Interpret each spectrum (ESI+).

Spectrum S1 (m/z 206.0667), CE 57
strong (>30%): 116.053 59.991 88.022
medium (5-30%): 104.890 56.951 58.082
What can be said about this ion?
Best ion formula, uncertain: C8H16NOS2+. Estimated probability 0.63. Retention time: 1.1 min.
Peak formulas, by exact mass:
116.053 C5H10NS+ (C3H6OS lost)
88.022 C3H6NS+
59.991 CH2NS+
Candidates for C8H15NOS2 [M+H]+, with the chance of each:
11% 2-oxopropyl N,N-diethylcarbamodithioate, CCN(CC)C(=S)SCC(C)=O
8% oxiran-2-ylmethyl N,N-diethylcarbamodithioate, CCN(CC)C(=S)SCC1CO1
81% none of these

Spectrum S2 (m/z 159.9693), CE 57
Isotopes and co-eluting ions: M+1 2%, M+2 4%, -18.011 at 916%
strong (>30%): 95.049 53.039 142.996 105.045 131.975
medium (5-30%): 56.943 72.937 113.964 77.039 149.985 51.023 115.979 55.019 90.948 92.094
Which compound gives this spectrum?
Probably not a sample metabolite as such: iron adduct ion, FeC3H6NO3+. A better scan would help confirm this. Estimated probability 0.95. Retention time: 1.1 min.

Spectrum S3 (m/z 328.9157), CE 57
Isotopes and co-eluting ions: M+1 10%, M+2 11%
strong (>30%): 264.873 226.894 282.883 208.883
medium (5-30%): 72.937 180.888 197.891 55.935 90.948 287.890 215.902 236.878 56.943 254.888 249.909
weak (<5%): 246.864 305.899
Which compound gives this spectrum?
Likely inorganic or metal-containing ion. Estimated probability 0.80. Retention time: 1.1 min.

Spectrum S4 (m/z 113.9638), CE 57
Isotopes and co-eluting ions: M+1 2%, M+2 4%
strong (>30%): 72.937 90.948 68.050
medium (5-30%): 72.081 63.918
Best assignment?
Likely inorganic or metal-containing ion. Estimated probability 0.65. Retention time: 1.1 min.

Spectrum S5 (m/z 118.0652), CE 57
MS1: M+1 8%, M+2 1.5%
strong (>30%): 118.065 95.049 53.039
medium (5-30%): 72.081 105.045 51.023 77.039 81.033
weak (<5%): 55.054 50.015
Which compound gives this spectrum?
Composition C8H8N+; not identified further. Retention time: 1.1 min.

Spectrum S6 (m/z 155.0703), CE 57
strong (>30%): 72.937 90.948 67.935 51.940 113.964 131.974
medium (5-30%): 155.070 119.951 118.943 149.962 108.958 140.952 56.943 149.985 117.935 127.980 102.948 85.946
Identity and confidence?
Best ion formula, uncertain: C8H11O3+. This spectrum alone may not be enough to confirm it. Much of the strong signal is not assigned to this ion. The spectrum may be mixed. Retention time: 1.1 min.

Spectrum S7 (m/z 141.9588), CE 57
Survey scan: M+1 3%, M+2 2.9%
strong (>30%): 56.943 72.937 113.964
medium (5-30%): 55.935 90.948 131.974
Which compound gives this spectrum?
Likely inorganic or metal-containing ion. Estimated probability 0.80. Retention time: 1.1 min.

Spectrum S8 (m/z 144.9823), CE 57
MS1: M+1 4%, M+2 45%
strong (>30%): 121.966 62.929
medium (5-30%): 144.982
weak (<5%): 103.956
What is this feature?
Likely inorganic or metal-containing ion. Estimated probability 0.80. Retention time: 1.1 min.

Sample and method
Source given for the study: Eggerthella lenta
MS platform: Thermo Q Exactive HF hybrid Orbitrap
This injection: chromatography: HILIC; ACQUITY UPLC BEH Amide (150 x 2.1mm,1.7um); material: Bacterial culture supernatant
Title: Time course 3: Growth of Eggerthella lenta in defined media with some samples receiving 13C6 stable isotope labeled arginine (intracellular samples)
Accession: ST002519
